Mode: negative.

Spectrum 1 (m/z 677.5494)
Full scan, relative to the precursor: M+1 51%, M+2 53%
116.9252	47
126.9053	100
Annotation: Best ion formula, uncertain: C39H78ClO6-. This ion alone may not settle the call. Much of the strong signal is not assigned to this ion. Retention time: 10.9 min.

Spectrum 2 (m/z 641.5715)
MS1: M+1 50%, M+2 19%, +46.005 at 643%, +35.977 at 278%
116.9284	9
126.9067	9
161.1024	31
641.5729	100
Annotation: Best ion formula, uncertain: C39H77O6-. A better scan would help confirm this. Retention time: 10.9 min.

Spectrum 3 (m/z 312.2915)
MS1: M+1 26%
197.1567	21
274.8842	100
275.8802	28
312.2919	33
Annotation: The ion is C19H38NO2-. A better scan would help confirm this. Much of the strong signal is not assigned to this ion. Retention time: 10.9 min.

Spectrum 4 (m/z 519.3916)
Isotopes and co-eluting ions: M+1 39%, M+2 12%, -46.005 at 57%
197.8308	8
219.0848	5
387.2556	7
459.3297	10
473.3535	6
473.3855	100	C27H53O6- (loss of CH2O2)
474.3879	38
475.3801	10
475.3946	10
Annotation: Best ion formula, uncertain: C28H55O8-. A better scan would help confirm this. Retention time: 10.9 min.

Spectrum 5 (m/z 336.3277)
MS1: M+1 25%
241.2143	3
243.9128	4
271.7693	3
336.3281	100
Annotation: Best ion formula, uncertain: C22H42NO-. This ion alone may not settle the call. Retention time: 10.9 min.

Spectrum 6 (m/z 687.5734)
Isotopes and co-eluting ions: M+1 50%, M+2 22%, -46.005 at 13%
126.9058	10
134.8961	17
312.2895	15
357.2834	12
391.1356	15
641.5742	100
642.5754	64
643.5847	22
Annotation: Reads as inorganic or metal-containing ion. Retention time: 11.0 min.

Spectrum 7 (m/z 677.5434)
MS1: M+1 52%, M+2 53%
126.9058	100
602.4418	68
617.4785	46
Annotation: Reads as inorganic or metal-containing ion. A better scan would help confirm this. Retention time: 11.0 min.

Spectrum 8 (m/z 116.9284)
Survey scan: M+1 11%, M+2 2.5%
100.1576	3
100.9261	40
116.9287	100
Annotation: Reads as inorganic or metal-containing ion. A better scan would help confirm this. Retention time: 11.0 min.

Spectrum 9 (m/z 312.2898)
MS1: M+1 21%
264.2689	52	C18H34N- (loss of CH4O2)
266.2835	52
312.2918	100	C19H38NO2- (precursor)
Annotation: The ion is C19H38NO2-. Retention time: 11.0 min.

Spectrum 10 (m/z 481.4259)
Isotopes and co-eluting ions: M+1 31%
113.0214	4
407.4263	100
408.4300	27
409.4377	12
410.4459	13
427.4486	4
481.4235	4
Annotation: Candidate ion formulas, none certain: C30H57O4- 0.29. Precursor loses C2H2O3 to 407.4263. Retention time: 11.1 min.

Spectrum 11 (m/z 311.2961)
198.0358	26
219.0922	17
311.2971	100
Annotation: The ion is C20H39O2-. A better scan would help confirm this. Retention time: 11.2 min.

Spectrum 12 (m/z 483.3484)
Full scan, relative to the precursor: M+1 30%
185.0606	100	C12H9O2-
186.0642	26
407.4287	65
Annotation: The ion is C31H47O4-. Likely class: Prenol lipids. Retention time: 11.2 min.

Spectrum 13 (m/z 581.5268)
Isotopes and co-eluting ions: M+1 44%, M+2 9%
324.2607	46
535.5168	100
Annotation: Best ion formula, uncertain: C35H69N2O4-. A better scan would help confirm this. Retention time: 11.2 min.

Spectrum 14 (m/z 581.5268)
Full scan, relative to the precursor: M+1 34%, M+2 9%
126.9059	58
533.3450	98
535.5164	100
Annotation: Best ion formula, uncertain: C35H69N2O4-. A better scan would help confirm this. Much of the strong signal is not assigned to this ion. Retention time: 11.2 min.

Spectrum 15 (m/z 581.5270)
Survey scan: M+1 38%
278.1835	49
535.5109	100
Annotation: Best ion formula, uncertain: C35H69N2O4-. A better scan would help confirm this. Retention time: 11.2 min.

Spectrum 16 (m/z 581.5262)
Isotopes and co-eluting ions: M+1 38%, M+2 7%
535.5197	100	C34H67N2O2- (loss of CH2O2)
536.5239	95
Annotation: Best ion formula, uncertain: C35H69N2O4-. A better scan would help confirm this. Retention time: 11.2 min.

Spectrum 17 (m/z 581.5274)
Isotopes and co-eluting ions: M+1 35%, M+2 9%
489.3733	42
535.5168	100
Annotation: Best ion formula, uncertain: C35H69N2O4-. A better scan would help confirm this. Retention time: 11.3 min.

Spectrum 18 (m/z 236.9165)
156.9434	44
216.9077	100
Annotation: Reads as inorganic or metal-containing ion. A better scan would help confirm this. Retention time: 11.6 min.

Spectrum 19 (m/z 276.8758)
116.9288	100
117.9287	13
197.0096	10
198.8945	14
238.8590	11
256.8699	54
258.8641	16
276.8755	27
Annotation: Reads as inorganic or metal-containing ion. Retention time: 11.7 min.

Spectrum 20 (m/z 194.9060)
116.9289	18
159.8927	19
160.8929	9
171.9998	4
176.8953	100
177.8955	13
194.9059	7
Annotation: Reads as inorganic or metal-containing ion. Retention time: 12.0 min.

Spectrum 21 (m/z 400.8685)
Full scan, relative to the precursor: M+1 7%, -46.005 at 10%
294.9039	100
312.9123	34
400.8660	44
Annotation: Reads as inorganic or metal-containing ion. A better scan would help confirm this. Retention time: 12.0 min.

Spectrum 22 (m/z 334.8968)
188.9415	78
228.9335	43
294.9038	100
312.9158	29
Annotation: Reads as inorganic or metal-containing ion. Retention time: 12.0 min.

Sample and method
Organism: Asparagopsis taxiformis
Acquired on: Bruker timsTOF
Material: gametophyte thalli
Sampling year: 2021
Time: Summer
Run details: month: 8; temp: 29
Data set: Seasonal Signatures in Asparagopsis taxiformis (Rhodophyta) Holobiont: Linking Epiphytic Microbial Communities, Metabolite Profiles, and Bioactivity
